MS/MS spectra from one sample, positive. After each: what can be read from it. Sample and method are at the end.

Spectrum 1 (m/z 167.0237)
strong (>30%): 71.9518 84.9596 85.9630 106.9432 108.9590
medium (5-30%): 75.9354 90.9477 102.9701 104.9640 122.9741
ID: Reads as inorganic or metal-containing ion. Retention time: 8.7 min.

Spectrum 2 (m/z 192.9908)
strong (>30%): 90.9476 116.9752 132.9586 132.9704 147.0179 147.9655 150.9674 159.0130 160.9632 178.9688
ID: Reads as inorganic or metal-containing ion. Retention time: 8.6 min.

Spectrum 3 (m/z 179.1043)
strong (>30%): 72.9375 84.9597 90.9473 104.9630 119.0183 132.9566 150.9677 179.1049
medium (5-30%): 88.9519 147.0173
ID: Ion formula probably C9H16NaO2+. This ion alone may not settle the call. Some main peaks are unassigned, so the spectrum may be mixed. Retention time: 8.8 min.

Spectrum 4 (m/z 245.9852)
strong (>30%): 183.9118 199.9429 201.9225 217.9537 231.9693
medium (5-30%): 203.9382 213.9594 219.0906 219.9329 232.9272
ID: Reads as inorganic or metal-containing ion. Retention time: 8.7 min.

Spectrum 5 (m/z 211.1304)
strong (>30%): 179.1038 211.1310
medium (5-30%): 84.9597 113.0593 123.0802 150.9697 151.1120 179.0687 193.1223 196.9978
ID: Ion formula probably C10H20NaO3+. Retention time: 8.6 min.
Peak formulas, by exact mass: 211.1310 precursor; 179.1038 C9H16NaO2+ (CH4O lost); 151.1120 C10H15O+ (H5NaO2 lost); 123.0802 C8H11O+ (C2H9NaO2 lost); 113.0593 C6H9O2+ (C4H11NaO lost)

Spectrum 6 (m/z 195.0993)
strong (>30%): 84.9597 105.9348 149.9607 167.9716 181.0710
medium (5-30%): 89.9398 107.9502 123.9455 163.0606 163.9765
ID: Reads as inorganic or metal-containing ion. Retention time: 8.8 min.

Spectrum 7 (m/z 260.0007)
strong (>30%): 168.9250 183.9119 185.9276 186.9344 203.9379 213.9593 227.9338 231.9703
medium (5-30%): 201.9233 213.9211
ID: Reads as inorganic or metal-containing ion. Retention time: 8.7 min.

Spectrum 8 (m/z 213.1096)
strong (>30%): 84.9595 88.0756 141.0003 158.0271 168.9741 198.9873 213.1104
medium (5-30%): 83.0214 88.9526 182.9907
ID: Ion formula probably C9H18NaO4+. The call may need more than this one scan. Some main peaks are unassigned, so the spectrum may be mixed. Retention time: 8.7 min.

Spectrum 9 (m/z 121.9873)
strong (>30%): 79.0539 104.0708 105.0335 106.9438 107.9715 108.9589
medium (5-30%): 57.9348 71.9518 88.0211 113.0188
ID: Unknown. Retention time: 8.6 min.

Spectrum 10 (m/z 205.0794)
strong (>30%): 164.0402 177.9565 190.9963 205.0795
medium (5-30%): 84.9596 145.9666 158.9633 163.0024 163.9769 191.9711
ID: Ion formula probably C11H13N2S+. The call may need more than this one scan. Some main peaks are unassigned, so the spectrum may be mixed. Retention time: 8.7 min.

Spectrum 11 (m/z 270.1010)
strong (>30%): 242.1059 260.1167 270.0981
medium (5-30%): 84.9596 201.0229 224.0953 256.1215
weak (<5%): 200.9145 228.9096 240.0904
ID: Reads as calcium adduct ion (CaC11H20NO4+). Retention time: 8.7 min.

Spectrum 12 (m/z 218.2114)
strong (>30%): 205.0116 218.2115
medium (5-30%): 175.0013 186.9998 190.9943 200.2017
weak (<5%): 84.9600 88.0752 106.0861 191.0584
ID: Composition C12H28NO2+; not identified further. Retention time: 8.5 min.

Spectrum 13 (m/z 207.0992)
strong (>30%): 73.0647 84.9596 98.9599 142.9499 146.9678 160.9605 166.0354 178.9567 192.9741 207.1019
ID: Ion formula probably C10H16NaO3+. Possibly formed in the source. Some main peaks are unassigned, so the spectrum may be mixed. Retention time: 8.6 min.

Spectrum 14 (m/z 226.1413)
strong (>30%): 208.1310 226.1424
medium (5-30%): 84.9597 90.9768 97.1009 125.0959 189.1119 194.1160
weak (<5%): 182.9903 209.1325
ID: Ranked ion formulas (unconfirmed): C10H21NNaO3+ (score 0.25, explains 35%). Neutral losses: H2O to 208.1310. Retention time: 8.7 min.

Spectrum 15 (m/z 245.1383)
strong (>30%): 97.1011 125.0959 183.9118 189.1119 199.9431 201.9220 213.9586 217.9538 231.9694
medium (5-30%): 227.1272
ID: Neutral losses: H2O to 227.1272. Retention time: 8.6 min.

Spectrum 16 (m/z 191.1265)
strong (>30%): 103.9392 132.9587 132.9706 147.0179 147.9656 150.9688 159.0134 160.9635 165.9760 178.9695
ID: No confident match or formula. Retention time: 8.7 min.

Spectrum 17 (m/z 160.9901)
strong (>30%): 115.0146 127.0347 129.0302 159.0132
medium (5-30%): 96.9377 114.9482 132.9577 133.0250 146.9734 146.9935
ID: Reads as magnesium adduct ion (MgC7H5OS+). Retention time: 8.6 min.

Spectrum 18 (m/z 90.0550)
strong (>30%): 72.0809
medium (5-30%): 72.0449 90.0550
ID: Composition C3H8NO2+; not identified further. Retention time: 8.7 min.

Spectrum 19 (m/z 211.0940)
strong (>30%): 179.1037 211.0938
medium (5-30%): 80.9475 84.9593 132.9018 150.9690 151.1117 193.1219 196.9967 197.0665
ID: Ion formula probably C9H16NaO4+. Retention time: 8.7 min.

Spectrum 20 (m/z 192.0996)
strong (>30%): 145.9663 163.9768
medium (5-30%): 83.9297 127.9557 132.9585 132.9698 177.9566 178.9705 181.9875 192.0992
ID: Reads as inorganic or metal-containing ion. Retention time: 8.7 min.

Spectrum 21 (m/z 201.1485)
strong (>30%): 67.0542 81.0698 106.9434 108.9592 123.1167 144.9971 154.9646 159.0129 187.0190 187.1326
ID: Ion formula probably C11H21O3+. Some main peaks are unassigned, so the spectrum may be mixed. Retention time: 8.7 min.

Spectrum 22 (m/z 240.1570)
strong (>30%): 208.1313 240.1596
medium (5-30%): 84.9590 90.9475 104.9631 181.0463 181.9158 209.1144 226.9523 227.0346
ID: Neutral losses: CH5N to 209.1144, CH4O to 208.1313. Retention time: 8.8 min.

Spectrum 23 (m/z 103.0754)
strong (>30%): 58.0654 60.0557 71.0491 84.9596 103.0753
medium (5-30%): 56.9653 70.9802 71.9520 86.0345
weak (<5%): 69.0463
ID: Likely formula C5H10O2 ([M+H]+, ion C5H11O2+). Retention time: 8.6 min.

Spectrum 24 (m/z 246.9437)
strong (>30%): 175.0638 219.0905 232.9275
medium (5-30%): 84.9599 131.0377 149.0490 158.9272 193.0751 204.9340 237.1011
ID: Reads as inorganic or metal-containing ion. A better scan would help confirm this. Retention time: 8.7 min.

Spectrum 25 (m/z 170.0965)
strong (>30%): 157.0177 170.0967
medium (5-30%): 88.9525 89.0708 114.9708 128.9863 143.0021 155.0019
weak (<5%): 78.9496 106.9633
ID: Ion formula probably C12H12N+. Some main peaks are unassigned, so the spectrum may be mixed. Retention time: 8.7 min.

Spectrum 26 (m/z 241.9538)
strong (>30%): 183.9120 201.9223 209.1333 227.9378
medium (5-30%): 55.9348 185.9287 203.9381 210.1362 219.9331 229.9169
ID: Reads as inorganic or metal-containing ion. Retention time: 8.7 min.

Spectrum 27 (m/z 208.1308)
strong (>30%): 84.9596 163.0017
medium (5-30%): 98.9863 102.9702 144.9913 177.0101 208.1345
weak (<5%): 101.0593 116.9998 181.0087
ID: Composition C10H19NNaO2+; not identified further. This ion alone may not settle the call. Some main peaks are unassigned, so the spectrum may be mixed. Retention time: 8.8 min.

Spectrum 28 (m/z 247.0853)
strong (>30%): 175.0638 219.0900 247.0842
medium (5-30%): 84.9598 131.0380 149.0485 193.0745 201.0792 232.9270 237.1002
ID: Reads as calcium adduct ion (CaC9H19O5+). Retention time: 8.7 min.

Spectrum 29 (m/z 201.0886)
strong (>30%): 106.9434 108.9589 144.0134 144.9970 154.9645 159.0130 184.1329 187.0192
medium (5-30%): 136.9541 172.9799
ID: Unknown. Retention time: 8.6 min.

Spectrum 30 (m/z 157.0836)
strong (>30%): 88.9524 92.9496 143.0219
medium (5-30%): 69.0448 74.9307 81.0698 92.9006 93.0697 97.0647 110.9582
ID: Ion formula probably C6H14NaO3+. The call may need more than this one scan. Retention time: 8.6 min.

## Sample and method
Organism or sample type: Mus musculus
Acquired on: Q Exactive HF
Material: pancreatic islets
Data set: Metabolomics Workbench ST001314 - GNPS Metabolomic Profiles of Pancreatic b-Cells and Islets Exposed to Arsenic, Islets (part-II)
